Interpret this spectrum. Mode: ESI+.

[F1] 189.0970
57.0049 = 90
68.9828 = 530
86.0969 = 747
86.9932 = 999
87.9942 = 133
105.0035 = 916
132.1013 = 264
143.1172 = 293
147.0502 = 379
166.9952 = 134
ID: Neutral losses: C3H6 to 147.0502. Elutes at 135 s. Energy setting: 40.

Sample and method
Species: Homo sapiens
MS platform: Thermo Q Exactive HF-X Orbitrap
Genotype: ESRP1 knockdown (shRNA)
Method: positive ion mode
Material: gastric cancer cells
Strain: SNU-668 Erastin-resistant
Run details: chromatography: Reversed phase; ACQUITY UPLC HSS T3 (100 x 2.1 mm, 1.8 µm); sample source: siESRP1_3
Title: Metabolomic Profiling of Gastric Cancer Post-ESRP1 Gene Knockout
